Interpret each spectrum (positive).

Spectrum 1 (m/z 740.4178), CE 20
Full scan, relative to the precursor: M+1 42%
large, over 30%: 465.297 / 501.321 / 483.306 [C30H43O5+] / 453.299 [C29H41O4+] | medium, 5 to 30%: 484.309 / 466.296 [C22H44NO9+] / 447.276 [C26H39O6+] / 454.306 / 502.335 [C26H48NO8+] / 471.298 [C25H43O8+] / 502.313 [C29H44NO6+] / 466.315 [C26H44NO6+] / 663.373 [C36H55O11+ loss of C2H7NO2] / 645.367 [C36H53O10+ loss of C2H9NO3] / 187.149 [C14H19+] / 173.126 / 447.296 [C23H43O8+] / 448.293 [C22H42NO8+]
-> Ion formula C38H62NO13+; adduct and structure open. Likely class: Steroids and steroid derivatives. This scan alone may not settle the call. RT = 0.3 min

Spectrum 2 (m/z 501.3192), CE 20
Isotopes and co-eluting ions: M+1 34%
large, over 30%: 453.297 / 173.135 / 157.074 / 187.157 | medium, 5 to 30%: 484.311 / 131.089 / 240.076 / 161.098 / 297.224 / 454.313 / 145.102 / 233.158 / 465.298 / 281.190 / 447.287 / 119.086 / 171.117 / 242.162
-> Best ion formula, uncertain: C30H45O6+. This scan alone may not settle the call. Some main peaks are unassigned, so the spectrum may be mixed. RT = 0.4 min

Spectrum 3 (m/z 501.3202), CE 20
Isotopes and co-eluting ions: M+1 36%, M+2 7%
large, over 30%: 453.295 [C29H41O4+ loss of CH4O2] / 441.268 [C27H37O5+ loss of C3H8O] / 111.080 [C7H11O+] / 145.102 [C11H13+] / 174.128 / 119.085 [C9H11+] / 173.134 [C13H17+] / 200.114 | medium, 5 to 30%: 171.119 / 484.321 / 297.217 / 454.319 / 161.095 [C11H13O+] / 131.084 [C10H11+] / 296.225 / 185.136 / 454.293 / 133.104
-> Best ion formula, uncertain: C30H45O6+. RT = 0.3 min

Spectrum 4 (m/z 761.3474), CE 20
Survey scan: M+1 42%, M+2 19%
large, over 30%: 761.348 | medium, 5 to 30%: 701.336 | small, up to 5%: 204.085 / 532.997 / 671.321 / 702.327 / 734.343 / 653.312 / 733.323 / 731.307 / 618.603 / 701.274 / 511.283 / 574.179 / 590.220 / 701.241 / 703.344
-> Ion formula C38H58KO13+; adduct and structure open. Another ion of the same compound would help confirm this. RT = 0.3 min

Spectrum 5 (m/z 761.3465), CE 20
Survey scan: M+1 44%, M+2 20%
large, over 30%: 761.347 [C38H58KO13+ precursor] | small, up to 5%: 701.330 [C36H54KO11+ loss of C2H4O2] / 702.335 / 731.347 [C37H56KO12+ loss of CH2O] / 701.462 / 746.096 / 759.347
-> C38H58KO13+; most likely C38H58O13 as [M+K]+. No structure assigned. Likely class: Steroids and steroid derivatives. Another ion of the same compound would help confirm this. RT = 0.2 min

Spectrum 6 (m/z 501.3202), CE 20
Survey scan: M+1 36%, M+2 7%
large, over 30%: 453.299 [C29H41O4+ loss of CH4O2] / 173.134 [C13H17+] / 131.086 [C10H11+] / 119.090 | medium, 5 to 30%: 297.217 / 465.308 / 187.151 / 465.270 / 279.218 [C14H31O5+] / 275.161 [C17H23O3+] / 161.100 / 133.106 / 145.103 [C11H13+] / 147.113 / 207.123 [C9H19O5+] / 454.305 / 109.064 [C7H9O+] / 211.152
-> Best ion formula, uncertain: C30H45O6+. RT = 0.3 min

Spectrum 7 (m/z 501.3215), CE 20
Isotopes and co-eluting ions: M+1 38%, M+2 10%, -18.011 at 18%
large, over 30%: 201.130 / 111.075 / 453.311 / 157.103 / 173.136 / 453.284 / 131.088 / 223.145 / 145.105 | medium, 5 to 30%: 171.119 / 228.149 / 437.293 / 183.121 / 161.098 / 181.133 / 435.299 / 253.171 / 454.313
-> Best ion formula, uncertain: C30H45O6+. This scan alone may not settle the call. Some main peaks are unassigned, so the spectrum may be mixed. RT = 0.3 min

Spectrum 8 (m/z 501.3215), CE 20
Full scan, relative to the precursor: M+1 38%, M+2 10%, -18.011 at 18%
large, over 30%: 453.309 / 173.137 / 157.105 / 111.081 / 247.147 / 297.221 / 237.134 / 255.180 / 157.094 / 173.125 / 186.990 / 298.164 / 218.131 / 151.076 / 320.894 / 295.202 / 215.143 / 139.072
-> Best ion formula, uncertain: C30H45O6+. This scan alone may not settle the call. Some main peaks are unassigned, so the spectrum may be mixed. RT = 0.3 min

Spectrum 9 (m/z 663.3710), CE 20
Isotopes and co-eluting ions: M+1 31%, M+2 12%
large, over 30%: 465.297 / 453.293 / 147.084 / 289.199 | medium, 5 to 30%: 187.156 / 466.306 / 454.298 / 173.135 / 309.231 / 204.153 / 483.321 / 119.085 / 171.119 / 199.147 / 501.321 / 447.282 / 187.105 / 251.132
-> Neutral losses: C6H10O5 to 501.321. RT = 0.3 min

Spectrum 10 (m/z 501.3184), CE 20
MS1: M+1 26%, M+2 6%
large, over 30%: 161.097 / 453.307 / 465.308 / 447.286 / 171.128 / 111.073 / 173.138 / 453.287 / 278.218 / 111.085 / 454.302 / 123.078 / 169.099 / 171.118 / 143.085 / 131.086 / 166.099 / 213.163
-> Best ion formula, uncertain: C30H45O6+. This scan alone may not settle the call. Some main peaks are unassigned, so the spectrum may be mixed. RT = 0.3 min

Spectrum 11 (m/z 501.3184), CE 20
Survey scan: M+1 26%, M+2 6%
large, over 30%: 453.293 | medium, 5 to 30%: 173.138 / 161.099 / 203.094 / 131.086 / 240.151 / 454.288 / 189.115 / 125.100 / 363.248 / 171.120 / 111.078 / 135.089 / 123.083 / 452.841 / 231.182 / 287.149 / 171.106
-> Best ion formula, uncertain: C30H45O6+. This scan alone may not settle the call. Some main peaks are unassigned, so the spectrum may be mixed. RT = 0.3 min

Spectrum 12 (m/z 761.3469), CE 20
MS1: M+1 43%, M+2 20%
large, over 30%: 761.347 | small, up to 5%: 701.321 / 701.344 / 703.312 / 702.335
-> Ion formula C38H58KO13+; adduct and structure open. Another ion of the same compound would help confirm this. RT = 0.3 min

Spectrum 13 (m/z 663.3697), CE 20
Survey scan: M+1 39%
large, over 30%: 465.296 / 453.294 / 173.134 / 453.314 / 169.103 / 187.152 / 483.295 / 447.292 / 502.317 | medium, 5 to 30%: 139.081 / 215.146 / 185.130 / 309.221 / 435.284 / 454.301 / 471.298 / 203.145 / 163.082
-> No confident match or formula. RT = 0.3 min

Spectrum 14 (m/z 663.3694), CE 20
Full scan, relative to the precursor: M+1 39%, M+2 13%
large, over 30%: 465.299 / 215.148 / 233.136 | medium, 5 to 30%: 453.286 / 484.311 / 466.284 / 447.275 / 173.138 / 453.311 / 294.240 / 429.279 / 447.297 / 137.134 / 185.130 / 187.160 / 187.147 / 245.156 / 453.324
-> Fragments with one fitting formula: 137.134 C10H17+. RT = 0.3 min

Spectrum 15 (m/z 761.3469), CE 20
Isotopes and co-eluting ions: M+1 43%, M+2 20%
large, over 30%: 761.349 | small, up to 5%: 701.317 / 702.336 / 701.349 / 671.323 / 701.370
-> Ion formula C38H58KO13+; adduct and structure open. Another ion of the same compound would help confirm this. RT = 0.3 min

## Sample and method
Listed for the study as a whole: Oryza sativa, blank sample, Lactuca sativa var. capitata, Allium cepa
Instrument: Waters Xevo G2 Q-Tof
Sample: cultivar: Kyoshizuku; organism: Cucumis sativus; growth med: soil (promix and vermiculite)
Data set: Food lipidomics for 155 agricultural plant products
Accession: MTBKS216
